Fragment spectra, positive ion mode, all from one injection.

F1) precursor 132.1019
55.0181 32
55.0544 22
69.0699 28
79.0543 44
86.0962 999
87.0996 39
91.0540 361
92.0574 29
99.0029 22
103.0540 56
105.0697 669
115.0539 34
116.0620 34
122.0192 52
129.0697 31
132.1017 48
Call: Likely formula C6H13NO2 ([M+H]+, ion C6H14NO2+). RT = 2.5 min

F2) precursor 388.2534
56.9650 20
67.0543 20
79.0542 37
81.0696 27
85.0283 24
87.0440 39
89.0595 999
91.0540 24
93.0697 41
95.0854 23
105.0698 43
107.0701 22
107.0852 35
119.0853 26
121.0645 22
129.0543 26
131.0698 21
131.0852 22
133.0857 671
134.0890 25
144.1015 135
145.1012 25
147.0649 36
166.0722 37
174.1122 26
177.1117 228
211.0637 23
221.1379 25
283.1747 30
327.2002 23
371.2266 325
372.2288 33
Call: Likely Octaethylene glycol, OCCOCCOCCOCCOCCOCCOCCOCCO (C16H34O9, [M+NH4]+). Likely class: Organooxygen compounds. RT = 2.7 min.
Fragment ions: 371.2266: C16H35O9+ (NH3 lost); 177.1117: C8H17O4+ from *CCOCCOCCOCCO; 133.0857: C6H13O3+ from *CCOCCOCCO; 105.0698: C8H9+; 93.0697: C7H9+; 89.0595: C4H9O2+ from *CCOCCO
Structure candidates for C16H34O9 [M+NH4]+, most likely first: Octaethylene glycol, OCCOCCOCCOCCOCCOCCOCCOCCO (88%); other (12%)

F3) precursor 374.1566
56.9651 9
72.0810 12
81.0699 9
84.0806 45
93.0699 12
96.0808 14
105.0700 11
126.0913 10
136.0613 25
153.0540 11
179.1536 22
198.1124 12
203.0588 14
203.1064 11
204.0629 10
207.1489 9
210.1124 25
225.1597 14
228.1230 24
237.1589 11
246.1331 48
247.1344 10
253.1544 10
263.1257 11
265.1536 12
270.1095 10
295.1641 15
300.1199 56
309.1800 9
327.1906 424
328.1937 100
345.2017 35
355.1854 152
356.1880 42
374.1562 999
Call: Best ion formula, uncertain: C18H25NNaO6+. A better scan would help confirm this. RT = 2.4 min

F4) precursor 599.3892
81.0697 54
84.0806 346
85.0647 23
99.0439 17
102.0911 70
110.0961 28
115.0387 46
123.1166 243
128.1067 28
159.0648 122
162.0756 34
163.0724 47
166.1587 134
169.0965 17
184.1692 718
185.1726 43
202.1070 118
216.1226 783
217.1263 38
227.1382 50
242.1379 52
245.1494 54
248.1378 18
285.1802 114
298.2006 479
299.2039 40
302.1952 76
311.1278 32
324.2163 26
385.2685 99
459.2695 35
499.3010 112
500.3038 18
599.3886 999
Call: Best ion formula, uncertain: C31H55N2O9+. RT = 2.7 min.
Fragment ions: 599.3886: C31H55N2O9+ (precursor); 499.3010: C25H43N2O8+ (C6H12O lost); 459.2695: C22H39N2O8+ (C9H16O lost); 385.2685: C20H37N2O5+; 311.1278: C19H19O4+; 302.1952: C15H28NO5+; 298.2006: C16H28NO4+; 285.1802: C14H25N2O4+; 245.1494: C11H21N2O4+; 242.1379: C12H20NO4+; 227.1382: C11H19N2O3+; 216.1226: C10H18NO4+; 202.1070: C9H16NO4+; 184.1692: C11H22NO+; 166.1587: C11H20N+; 162.0756: C6H12NO4+; 159.0648: C7H11O4+; 123.1166: C9H15+; 115.0387: C5H7O3+; 102.0911: C5H12NO+; 84.0806: C5H10N+; 81.0697: C6H9+

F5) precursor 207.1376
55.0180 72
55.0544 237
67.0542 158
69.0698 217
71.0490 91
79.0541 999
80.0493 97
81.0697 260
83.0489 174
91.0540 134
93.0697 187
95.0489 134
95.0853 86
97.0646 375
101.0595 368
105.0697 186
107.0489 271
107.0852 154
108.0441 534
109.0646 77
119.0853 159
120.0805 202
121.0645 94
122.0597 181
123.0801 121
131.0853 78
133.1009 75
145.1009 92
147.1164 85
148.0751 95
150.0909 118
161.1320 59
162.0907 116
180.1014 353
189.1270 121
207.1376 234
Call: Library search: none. No formula scored well. Losses from the precursor: H2O to 189.1270. Low-mass fragments fit 161.1320 C12H17+, 150.0909 C9H12NO+, 147.1164 C11H15+, 145.1009 C11H13+, 133.1009 C10H13+, 131.0853 C10H11+, 123.0801 C8H11O+, 121.0645 C8H9O+, 119.0853 C9H11+, 109.0646 C7H9O+, 107.0852 C8H11+, 107.0489 C7H7O+, 105.0697 C8H9+, 101.0595 C5H9O2+, 97.0646 C6H9O+, 95.0853 C7H11+, 95.0489 C6H7O+, 93.0697 C7H9+, 91.0540 C7H7+, 83.0489 C5H7O+, 81.0697 C6H9+, 79.0541 C6H7+, 71.0490 C4H7O+, 69.0698 C5H9+, 67.0542 C5H7+, 55.0544 C4H7+, 55.0180 C3H3O+. RT = 2.7 min

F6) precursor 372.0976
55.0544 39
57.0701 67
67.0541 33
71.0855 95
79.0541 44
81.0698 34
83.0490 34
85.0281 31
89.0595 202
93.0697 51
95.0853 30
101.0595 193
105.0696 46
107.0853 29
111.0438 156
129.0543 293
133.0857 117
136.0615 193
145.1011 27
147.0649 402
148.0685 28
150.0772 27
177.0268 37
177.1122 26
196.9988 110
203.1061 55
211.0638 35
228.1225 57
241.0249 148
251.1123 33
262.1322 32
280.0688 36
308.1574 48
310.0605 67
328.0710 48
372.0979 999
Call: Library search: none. Formula candidates: C16H19N3NaO4S+ (score 0.19, explains 90%). Low-mass fragments fit 150.0772 C6H8N5+, 147.0649 C6H11O4+, 145.1011 C11H13+, 136.0615 C5H6N5+, 133.0857 C6H13O3+, 129.0543 C6H9O3+, 111.0438 C6H7O2+, 107.0853 C8H11+, 105.0696 C8H9+, 101.0595 C5H9O2+, 95.0853 C7H11+, 93.0697 C7H9+, 89.0595 C4H9O2+, 85.0281 C4H5O2+, 83.0490 C5H7O+, 81.0698 C6H9+, 79.0541 C6H7+, 71.0855 C5H11+, 67.0541 C5H7+, 57.0701 C4H9+, 55.0544 C4H7+. Commonly read as 136.0615 (protonated adenine), 133.0857 (polyethylene glycol unit), 89.0595 (polyethylene glycol unit), though other structures fit. RT = 2.7 min

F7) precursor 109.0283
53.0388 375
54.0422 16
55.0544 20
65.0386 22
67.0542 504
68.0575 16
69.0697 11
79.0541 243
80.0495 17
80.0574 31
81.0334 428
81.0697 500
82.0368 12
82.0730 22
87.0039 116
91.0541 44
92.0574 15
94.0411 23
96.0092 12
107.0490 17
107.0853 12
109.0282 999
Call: Composition C6H5O2+; not identified further. RT = 2.6 min

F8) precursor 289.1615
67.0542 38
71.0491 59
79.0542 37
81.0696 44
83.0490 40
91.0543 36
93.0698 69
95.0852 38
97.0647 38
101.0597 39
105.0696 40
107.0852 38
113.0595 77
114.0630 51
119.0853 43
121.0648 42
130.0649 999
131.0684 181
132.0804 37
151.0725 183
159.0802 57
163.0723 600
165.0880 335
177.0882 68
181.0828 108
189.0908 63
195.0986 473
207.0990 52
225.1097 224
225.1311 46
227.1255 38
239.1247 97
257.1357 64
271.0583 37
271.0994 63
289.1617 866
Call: Likely formula C10H20N6O4 ([M+H]+, ion C10H21N6O4+). Likely class: Organooxygen compounds. A better scan would help confirm this. RT = 2.4 min.
Fragment ions: 289.1617: C10H21N6O4+ (precursor); 257.1357: C9H17N6O3+ (CH4O lost); 239.1247: C9H15N6O2+ (CH6O2 lost); 225.1097: C8H13N6O2+ (C2H8O2 lost); 207.0990: C8H11N6O+ (C2H10O3 lost); 195.0986: C7H11N6O+ (C3H10O3 lost); 177.0882: C7H9N6+ (C3H12O4 lost); 113.0595: C6H9O2+ (C4H12N6O2 lost); 81.0696: C6H9+; 71.0491: C4H7O+
Structure candidates for C10H20N6O4 [M+H]+, most likely first: COCN(CO)c1nc(N)nc(N(COC)COC)n1 (41%); COCNc1nc(NCOC)nc(N(CO)COC)n1 (11%); other (48%)

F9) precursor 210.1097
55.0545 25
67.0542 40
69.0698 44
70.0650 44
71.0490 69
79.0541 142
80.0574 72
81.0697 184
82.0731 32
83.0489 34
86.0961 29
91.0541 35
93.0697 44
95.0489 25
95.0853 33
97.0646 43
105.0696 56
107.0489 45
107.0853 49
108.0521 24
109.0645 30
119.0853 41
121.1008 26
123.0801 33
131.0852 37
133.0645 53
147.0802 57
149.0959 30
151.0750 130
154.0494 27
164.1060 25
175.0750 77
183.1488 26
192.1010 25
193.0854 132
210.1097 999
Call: Best ion formula, uncertain: C9H17NNaO3+. This ion alone may not settle the call. RT = 2.6 min.
Fragment ions: 210.1097: C9H17NNaO3+ (precursor); 151.0750: C9H11O2+ (H6NNaO lost); 133.0645: C9H9O+ (H8NNaO2 lost); 123.0801: C8H11O+ (CH6NNaO2 lost); 119.0853: C9H11+ (H6NNaO3 lost); 109.0645: C7H9O+ (C2H8NNaO2 lost); 107.0853: C8H11+ (CH6NNaO3 lost); 107.0489: C7H7O+ (C2H10NNaO2 lost); 105.0696: C8H9+ (CH8NNaO3 lost); 97.0646: C6H9O+ (C3H8NNaO2 lost); 95.0853: C7H11+ (C2H6NNaO3 lost); 95.0489: C6H7O+ (C3H10NNaO2 lost); 93.0697: C7H9+ (C2H8NNaO3 lost); 91.0541: C7H7+ (C2H10NNaO3 lost); 86.0961: C5H12N+ (C4H5NaO3 lost); 83.0489: C5H7O+ (C4H10NNaO2 lost); 81.0697: C6H9+ (C3H8NNaO3 lost); 79.0541: C6H7+ (C3H10NNaO3 lost); 71.0490: C4H7O+ (C5H10NNaO2 lost); 70.0650: C4H8N+ (C5H9NaO3 lost); 69.0698: C5H9+ (C4H8NNaO3 lost); 67.0542: C5H7+ (C4H10NNaO3 lost); 55.0545: C4H7+ (C5H10NNaO3 lost)

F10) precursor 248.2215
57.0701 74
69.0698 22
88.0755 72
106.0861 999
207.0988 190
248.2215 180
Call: Likely formula C13H29NO3 ([M+H]+, ion C13H30NO3+). Likely class: Organonitrogen compounds. RT = 2.4 min.
Fragment ions: 248.2215: C13H30NO3+ (precursor); 106.0861: C4H12NO2+ (C9H18O lost); 88.0755: C4H10NO+ (C9H20O2 lost); 57.0701: C4H9+ (C9H21NO3 lost)

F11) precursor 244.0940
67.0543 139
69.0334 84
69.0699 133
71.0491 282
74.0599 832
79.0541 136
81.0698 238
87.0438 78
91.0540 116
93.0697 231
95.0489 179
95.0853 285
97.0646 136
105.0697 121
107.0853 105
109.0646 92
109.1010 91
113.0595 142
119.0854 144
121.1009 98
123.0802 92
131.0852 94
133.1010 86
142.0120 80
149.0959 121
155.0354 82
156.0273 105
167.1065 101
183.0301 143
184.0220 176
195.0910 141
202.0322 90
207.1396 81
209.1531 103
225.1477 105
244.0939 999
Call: Likely formula C12H15NO3 ([M+Na]+, ion C12H15NNaO3+). A better scan would help confirm this. RT = 2.7 min.
Fragment ions: 244.0939: C12H15NNaO3+ (precursor); 167.1065: C10H15O2+ (C2NNaO lost); 149.0959: C10H13O+ (C2H2NNaO2 lost); 133.1010: C10H13+ (C2H2NNaO3 lost); 131.0852: C10H11+ (C2H4NNaO3 lost); 123.0802: C8H11O+ (C4H4NNaO2 lost); 119.0854: C9H11+ (C3H4NNaO3 lost); 113.0595: C6H9O2+ (C6H6NNaO lost); 109.1010: C8H13+ (C4H2NNaO3 lost); 109.0646: C7H9O+ (C5H6NNaO2 lost); 107.0853: C8H11+ (C4H4NNaO3 lost); 105.0697: C8H9+ (C4H6NNaO3 lost); 97.0646: C6H9O+ (C6H6NNaO2 lost); 95.0853: C7H11+ (C5H4NNaO3 lost); 95.0489: C6H7O+ (C6H8NNaO2 lost); 93.0697: C7H9+ (C5H6NNaO3 lost); 91.0540: C7H7+ (C5H8NNaO3 lost); 87.0438: C4H7O2+ (C8H8NNaO lost); 81.0698: C6H9+ (C6H6NNaO3 lost); 79.0541: C6H7+ (C6H8NNaO3 lost); 74.0599: C3H8NO+ (C9H7NaO2 lost); 71.0491: C4H7O+ (C8H8NNaO2 lost); 69.0699: C5H9+ (C7H6NNaO3 lost); 69.0334: C4H5O+ (C8H10NNaO2 lost); 67.0543: C5H7+ (C7H8NNaO3 lost)

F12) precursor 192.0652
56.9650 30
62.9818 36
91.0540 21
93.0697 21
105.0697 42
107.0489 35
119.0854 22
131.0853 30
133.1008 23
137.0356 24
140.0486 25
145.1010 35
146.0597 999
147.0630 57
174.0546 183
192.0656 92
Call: Likely (2-oxo-2,3-dihydro-1H-indol-3-yl)acetic acid, O=C(O)CC1C(O)=Nc2ccccc21 (C10H9NO3, [M+H]+). Likely class: Indoles and derivatives. RT = 2.4 min.
Fragment ions: 192.0656: C10H10NO3+ (precursor); 174.0546: C10H8NO2+ (H2O lost); 146.0597: C9H8NO+ (CH2O2 lost); 105.0697: C8H9+ (C2HNO3 lost)
Structure candidates for C10H9NO3 [M+H]+, most likely first: (2-oxo-2,3-dihydro-1H-indol-3-yl)acetic acid, O=C(O)CC1C(O)=Nc2ccccc21 (75%); 4-hydroxy-1,2-dihydroquinoline-2-carboxylic acid, O=C(O)C1C=C(O)c2ccccc2N1 (3%); other (22%)

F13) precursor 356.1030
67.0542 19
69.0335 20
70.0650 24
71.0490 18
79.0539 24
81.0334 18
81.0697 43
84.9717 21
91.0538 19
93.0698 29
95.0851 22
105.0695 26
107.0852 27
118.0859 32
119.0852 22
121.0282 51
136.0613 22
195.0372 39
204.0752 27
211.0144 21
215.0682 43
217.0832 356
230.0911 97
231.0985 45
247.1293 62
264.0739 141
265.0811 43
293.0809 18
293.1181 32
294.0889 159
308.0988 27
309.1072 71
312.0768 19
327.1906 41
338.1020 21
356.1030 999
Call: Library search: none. Formula candidates: C16H17F3N3OS+ (score 0.87, explains 76%). If right, neutral C16H16F3N3OS, [M+H]+. Assuming C16H17F3N3OS+: main product ions: 312.0768 C14H13F3N3S+, 264.0739 C13H9F3N3+, 217.0832 C11H12F3O+, 215.0682 C11H10F3O+, 211.0144 C6H6F3N2OS+, 119.0852 C9H11+, 107.0852 C8H11+, 105.0695 C8H9+, 95.0851 C7H11+, 93.0698 C7H9+, 91.0538 C7H7+, 81.0697 C6H9+, 81.0334 C5H5O+, 79.0539 C6H7+, 71.0490 C4H7O+, 70.0650 C4H8N+, 69.0335 C4H5O+, 67.0542 C5H7+. RT = 2.8 min

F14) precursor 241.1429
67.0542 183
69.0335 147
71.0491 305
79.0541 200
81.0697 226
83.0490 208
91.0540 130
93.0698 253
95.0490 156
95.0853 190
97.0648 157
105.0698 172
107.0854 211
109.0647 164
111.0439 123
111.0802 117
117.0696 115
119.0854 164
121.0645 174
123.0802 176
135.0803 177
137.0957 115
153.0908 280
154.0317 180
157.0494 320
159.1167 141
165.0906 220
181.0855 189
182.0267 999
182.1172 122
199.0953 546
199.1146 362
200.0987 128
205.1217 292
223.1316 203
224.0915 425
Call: Best ion formula, uncertain: C13H21O4+. RT = 2.5 min.
Fragment ions: 223.1316: C13H19O3+ (H2O lost); 205.1217: C13H17O2+ (2 H2O lost); 199.0953: C10H15O4+ (C3H6 lost); 181.0855: C10H13O3+ (C3H8O lost); 165.0906: C10H13O2+ (C3H8O2 lost); 159.1167: C12H15+ (CH6O4 lost); 157.0494: C7H9O4+ (C6H12 lost); 153.0908: C9H13O2+ (C4H8O2 lost); 137.0957: C9H13O+ (C4H8O3 lost); 135.0803: C9H11O+ (C4H10O3 lost); 123.0802: C8H11O+ (C5H10O3 lost); 121.0645: C8H9O+ (C5H12O3 lost); 119.0854: C9H11+ (C4H10O4 lost); 117.0696: C9H9+ (C4H12O4 lost); 111.0802: C7H11O+ (C6H10O3 lost); 111.0439: C6H7O2+ (C7H14O2 lost); 109.0647: C7H9O+ (C6H12O3 lost); 107.0854: C8H11+ (C5H10O4 lost); 105.0698: C8H9+ (C5H12O4 lost); 97.0648: C6H9O+ (C7H12O3 lost); 95.0853: C7H11+ (C6H10O4 lost); 95.0490: C6H7O+ (C7H14O3 lost); 93.0698: C7H9+ (C6H12O4 lost); 91.0540: C7H7+ (C6H14O4 lost); 83.0490: C5H7O+ (C8H14O3 lost); 81.0697: C6H9+ (C7H12O4 lost); 79.0541: C6H7+ (C7H14O4 lost); 71.0491: C4H7O+ (C9H14O3 lost); 69.0335: C4H5O+ (C9H16O3 lost); 67.0542: C5H7+ (C8H14O4 lost)
Structure candidates for C13H20O4 [M+H]+, most likely first: CC(=O)C=CC12OC1(C)CC(O)C(O)C2(C)C (4%); 10,11-dihydroxylaureonitol, C=CC=CC1OCC(C=CC(O)C(C)O)C1O (4%); C=C1C(=O)OC2C(CCCCCC)OC(O)C12 (3%); other (89%)

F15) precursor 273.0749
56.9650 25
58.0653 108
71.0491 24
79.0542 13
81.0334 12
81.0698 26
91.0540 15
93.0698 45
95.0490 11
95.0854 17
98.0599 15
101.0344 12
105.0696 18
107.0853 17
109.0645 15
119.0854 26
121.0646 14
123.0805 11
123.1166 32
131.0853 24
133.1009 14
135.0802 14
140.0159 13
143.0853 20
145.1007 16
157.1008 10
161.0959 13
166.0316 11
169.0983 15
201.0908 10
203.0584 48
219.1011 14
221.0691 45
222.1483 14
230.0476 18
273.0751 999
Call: Best ion formula, uncertain: C15H13O5+. A better scan would help confirm this. RT = 2.5 min

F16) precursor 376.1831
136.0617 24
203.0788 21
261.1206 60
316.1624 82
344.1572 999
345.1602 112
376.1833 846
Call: Best ion formula, uncertain: C17H27N3NaO5+. Likely class: Carboxylic acids and derivatives. RT = 2.7 min.
Fragment ions: 376.1833: C17H27N3NaO5+ (precursor); 344.1572: C16H23N3NaO4+ (CH4O lost); 316.1624: C15H23N3NaO3+ (C2H4O2 lost); 261.1206: C12H18N2NaO3+ (C5H9NO2 lost)

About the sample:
Sample origin: Alternaria
Mass spectrometer: Q Exactive
Study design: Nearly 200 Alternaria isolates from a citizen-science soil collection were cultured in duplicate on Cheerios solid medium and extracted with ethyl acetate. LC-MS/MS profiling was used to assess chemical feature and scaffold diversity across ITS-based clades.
Sample metadata: time: 3 weeks; method: C18 reverse phase, positive ESI, Q Exactive; material: fungal culture extract; extract: ethyl acetate
Dataset: Chemical and Genetic Fungal Diversity
Tags: LCMS, ALTERNARIA
Accession: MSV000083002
